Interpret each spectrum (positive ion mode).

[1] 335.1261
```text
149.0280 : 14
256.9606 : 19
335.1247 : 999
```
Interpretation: Ion formula C19H20NaO4+; adduct and structure open. This ion alone may not settle the call. It comes off at 6.6 min.

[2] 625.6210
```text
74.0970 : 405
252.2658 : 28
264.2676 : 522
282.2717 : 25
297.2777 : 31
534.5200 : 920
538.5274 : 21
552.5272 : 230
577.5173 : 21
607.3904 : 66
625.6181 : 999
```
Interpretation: Fragments with one fitting formula: 74.0970 C4H12N+. Candidate ion formulas, none certain: C39H81N2O3+ (48% of fragment height). It comes off at 7.1 min.

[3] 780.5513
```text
146.9814 : 16 "C2H5NaO4P+"
556.5050 : 7
575.4991 : 22
579.5334 : 27
580.5362 : 39 "C38H71NNaO+"
581.5378 : 172
597.4811 : 102
641.4564 : 8 "C36H66O7P+ (C6H14NNaO lost)"
663.5272 : 5
680.5009 : 17
721.4720 : 115 "C39H71NaO8P+ (C3H9N lost)"
739.5684 : 65
780.5468 : 999 "C42H80NNaO8P+ (precursor)"
```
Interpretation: Tentative composition C42H80NNaO8P+. The call may need more than this one scan. (p = 0.65). It comes off at 6.4 min.

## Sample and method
Preparation in this study: Serum lipid extraction.
Material: lipid standards
Run type: standard
Method: LC-QTOF positive mode
Data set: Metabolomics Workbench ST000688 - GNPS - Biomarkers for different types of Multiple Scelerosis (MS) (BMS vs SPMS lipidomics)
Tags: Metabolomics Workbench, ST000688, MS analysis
